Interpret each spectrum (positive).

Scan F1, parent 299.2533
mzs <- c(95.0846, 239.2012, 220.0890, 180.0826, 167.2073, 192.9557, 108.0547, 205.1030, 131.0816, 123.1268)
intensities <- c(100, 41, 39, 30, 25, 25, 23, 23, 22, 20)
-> No annotation. Observed at 10.4 min.

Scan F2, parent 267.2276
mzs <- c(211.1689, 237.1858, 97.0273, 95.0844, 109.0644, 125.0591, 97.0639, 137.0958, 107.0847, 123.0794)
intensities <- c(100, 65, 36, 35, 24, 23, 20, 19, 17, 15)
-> Tentative formulas, best first: C17H31O2+ (score 0.36, explains 97%). Observed at 10.3 min.

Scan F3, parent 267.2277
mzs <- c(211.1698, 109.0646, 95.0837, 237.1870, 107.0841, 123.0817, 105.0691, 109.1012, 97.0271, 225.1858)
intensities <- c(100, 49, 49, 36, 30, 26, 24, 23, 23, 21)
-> Tentative formulas, best first: C17H31O2+ (score 0.68, explains 77%). Assuming C17H31O2+: fragments: 225.1858 C14H25O2+, 211.1698 C13H23O2+, 109.1012 C8H13+, 109.0646 C7H9O+, 107.0841 C8H11+, 105.0691 C8H9+, 97.0271 C5H5O2+, 95.0837 C7H11+. Observed at 10.4 min.

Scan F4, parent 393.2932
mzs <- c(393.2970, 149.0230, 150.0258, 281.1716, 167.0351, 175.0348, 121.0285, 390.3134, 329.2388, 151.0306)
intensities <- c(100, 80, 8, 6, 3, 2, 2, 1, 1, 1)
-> Likely formula C22H42O4 ([M+Na]+, ion C22H42NaO4+). Observed at 14.4 min.

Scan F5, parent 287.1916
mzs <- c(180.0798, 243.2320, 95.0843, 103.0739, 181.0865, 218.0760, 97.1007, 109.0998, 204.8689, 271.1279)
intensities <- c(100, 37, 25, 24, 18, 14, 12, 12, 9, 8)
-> No annotation. Observed at 12.8 min.

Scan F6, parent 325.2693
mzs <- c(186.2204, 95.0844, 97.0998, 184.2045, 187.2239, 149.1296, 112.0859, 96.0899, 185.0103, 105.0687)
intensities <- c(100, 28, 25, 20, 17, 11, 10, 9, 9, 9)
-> By mass alone: 97.0998 C7H13+. Observed at 11.0 min.

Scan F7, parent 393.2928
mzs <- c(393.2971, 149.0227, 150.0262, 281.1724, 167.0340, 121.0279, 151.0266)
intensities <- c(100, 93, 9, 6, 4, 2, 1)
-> Likely formula C22H42O4 ([M+Na]+, ion C22H42NaO4+). Observed at 14.4 min.

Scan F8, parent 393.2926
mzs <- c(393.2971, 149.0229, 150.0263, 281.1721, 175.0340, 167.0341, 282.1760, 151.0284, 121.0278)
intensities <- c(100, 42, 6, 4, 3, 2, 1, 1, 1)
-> Likely formula C22H42O4 ([M+Na]+, ion C22H42NaO4+). Observed at 14.5 min.

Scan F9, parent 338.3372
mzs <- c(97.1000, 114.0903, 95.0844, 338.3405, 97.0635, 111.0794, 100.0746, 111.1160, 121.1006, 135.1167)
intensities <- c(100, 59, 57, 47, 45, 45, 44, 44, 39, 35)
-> A weak lead: FA 22:1 amide, C22H43NO, [M+H]+. Estimated probability 0.51. Observed at 14.5 min.
Peak assignments: 338.3405 = C22H44NO+ precursor | 135.1167 = C10H15+ | 121.1006 = C9H13+ | 114.0903 = C6H12NO+ | 111.1160 = C8H15+ | 111.0794 = C7H11O+ | 100.0746 = C5H10NO+ | 97.1000 = C7H13+ | 97.0635 = C6H9O+ | 95.0844 = C7H11+

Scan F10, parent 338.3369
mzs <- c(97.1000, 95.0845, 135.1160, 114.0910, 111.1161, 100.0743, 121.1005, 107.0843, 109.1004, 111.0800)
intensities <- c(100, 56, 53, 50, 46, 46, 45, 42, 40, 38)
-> A weak lead: FA 22:1 amide, C22H43NO, [M+H]+. Estimated probability 0.51. Observed at 14.5 min.
Peak assignments: 135.1160 = C10H15+ | 121.1005 = C9H13+ | 114.0910 = C6H12NO+ | 111.1161 = C8H15+ | 111.0800 = C7H11O+ | 109.1004 = C8H13+ | 107.0843 = C8H11+ | 100.0743 = C5H10NO+ | 97.1000 = C7H13+ | 95.0845 = C7H11+

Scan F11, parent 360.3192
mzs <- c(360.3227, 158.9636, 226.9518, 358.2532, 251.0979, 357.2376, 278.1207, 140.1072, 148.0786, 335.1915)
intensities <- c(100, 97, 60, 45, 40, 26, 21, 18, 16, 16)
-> Ion formula C22H43NNaO+; adduct and structure open. Another ion of the same compound would help confirm this. Some main peaks are unassigned, so the spectrum may be mixed. Observed at 14.5 min.

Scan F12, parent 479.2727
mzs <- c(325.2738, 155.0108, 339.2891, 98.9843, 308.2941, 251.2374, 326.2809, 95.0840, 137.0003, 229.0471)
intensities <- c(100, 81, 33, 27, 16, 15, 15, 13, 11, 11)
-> Best ion formula, uncertain: C23H44O8P+. Class: Glycerophospholipids. Estimated probability 0.81. Observed at 11.1 min.
Peak assignments: 339.2891 = C21H39O3+ | 325.2738 = C20H37O3+ | 251.2374 = C17H31O+ | 137.0003 = C3H6O4P+ | 98.9843 = H4O4P+ | 95.0840 = C7H11+

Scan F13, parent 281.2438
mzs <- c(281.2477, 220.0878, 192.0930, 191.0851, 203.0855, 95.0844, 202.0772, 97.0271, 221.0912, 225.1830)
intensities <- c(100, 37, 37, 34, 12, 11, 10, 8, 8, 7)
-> Precursor loses C4H8 to 225.1830. Observed at 10.9 min.

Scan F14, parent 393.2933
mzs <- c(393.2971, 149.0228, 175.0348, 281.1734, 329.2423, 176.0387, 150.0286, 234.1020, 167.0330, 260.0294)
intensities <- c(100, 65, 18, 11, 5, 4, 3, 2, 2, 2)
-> Best ion formula, uncertain: C24H41O4+. This scan alone may not settle the call. Estimated probability 0.81. Observed at 14.4 min.
Peak assignments: 393.2971 = C24H41O4+ precursor | 329.2423 = C22H33O2+ (loss of C2H8O2) | 281.1734 = C16H25O4+ | 149.0228 = C8H5O3+

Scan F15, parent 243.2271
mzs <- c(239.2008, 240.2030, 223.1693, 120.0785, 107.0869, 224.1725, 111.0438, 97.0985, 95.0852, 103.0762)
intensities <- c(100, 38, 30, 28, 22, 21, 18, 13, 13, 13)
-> No confident match or formula. Observed at 12.7 min.

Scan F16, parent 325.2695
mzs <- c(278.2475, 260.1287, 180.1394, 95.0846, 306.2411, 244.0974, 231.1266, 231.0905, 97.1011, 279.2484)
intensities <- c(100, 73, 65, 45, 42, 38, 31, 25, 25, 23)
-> By mass alone: 97.1011 C7H13+. Observed at 11.3 min.

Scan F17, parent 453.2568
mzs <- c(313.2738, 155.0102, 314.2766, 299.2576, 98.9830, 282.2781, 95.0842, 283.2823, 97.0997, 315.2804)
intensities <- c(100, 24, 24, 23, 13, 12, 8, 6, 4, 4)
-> Likely formula C21H41O8P ([M+H]+, ion C21H42O8P+). Class: Glycerophospholipids. Estimated probability 0.79. Observed at 10.6 min.
Peak assignments: 313.2738 = C19H37O3+ | 299.2576 = C18H35O3+ | 98.9830 = H4O4P+ | 97.0997 = C7H13+ | 95.0842 = C7H11+

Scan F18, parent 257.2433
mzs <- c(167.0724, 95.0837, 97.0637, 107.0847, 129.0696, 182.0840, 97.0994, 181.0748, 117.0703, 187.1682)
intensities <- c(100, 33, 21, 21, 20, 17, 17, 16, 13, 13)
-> By mass alone: 97.0994 C7H13+. Observed at 13.4 min.

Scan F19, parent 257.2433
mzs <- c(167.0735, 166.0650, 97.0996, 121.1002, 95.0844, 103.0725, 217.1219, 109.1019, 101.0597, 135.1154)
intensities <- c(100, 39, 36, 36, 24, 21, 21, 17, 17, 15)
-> By mass alone: 97.0996 C7H13+. Observed at 13.4 min.

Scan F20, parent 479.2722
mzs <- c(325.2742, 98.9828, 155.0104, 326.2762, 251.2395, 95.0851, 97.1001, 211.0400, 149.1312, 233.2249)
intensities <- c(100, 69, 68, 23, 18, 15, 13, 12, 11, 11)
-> Best ion formula, uncertain: C23H44O8P+. Class: Glycerophospholipids. Estimated probability 0.81. Observed at 11.3 min.
Peak assignments: 325.2742 = C20H37O3+ | 233.2249 = C17H29+ | 149.1312 = C11H17+ | 98.9828 = H4O4P+ | 97.1001 = C7H13+ | 95.0851 = C7H11+

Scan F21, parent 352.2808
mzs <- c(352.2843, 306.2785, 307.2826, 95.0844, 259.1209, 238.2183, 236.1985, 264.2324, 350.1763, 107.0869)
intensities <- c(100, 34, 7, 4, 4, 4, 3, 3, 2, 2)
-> Likely formula C21H37NO3 ([M+H]+, ion C21H38NO3+). Estimated probability 0.84. Observed at 10.3 min.
Peak assignments: 352.2843 = C21H38NO3+ precursor | 306.2785 = C20H36NO+ (loss of CH2O2) | 264.2324 = C17H30NO+ (loss of C4H8O2) | 236.1985 = C15H26NO+ | 95.0844 = C7H11+

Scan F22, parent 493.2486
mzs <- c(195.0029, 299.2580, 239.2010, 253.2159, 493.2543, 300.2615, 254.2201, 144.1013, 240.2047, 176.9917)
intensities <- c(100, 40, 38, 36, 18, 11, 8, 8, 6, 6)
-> Probably LPG 15:0, C21H43O9P, as [M+Na]+. Estimated probability 0.84. Observed at 10.4 min.
Peak assignments: 493.2543 = C21H43NaO9P+ precursor | 299.2580 = C18H35O3+ | 253.2159 = C16H29O2+ | 239.2010 = C15H27O2+

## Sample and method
Sample origin: Photorhabdus or Xenorhabdus
Instrument: impact
Preparation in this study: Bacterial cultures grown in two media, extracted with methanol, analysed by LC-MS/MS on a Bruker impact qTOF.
Method: Bruker impact qTOF LC-MS/MS
Extract: methanol
Material: bacterial culture extract
Dataset: PhotoXeno Thai screen
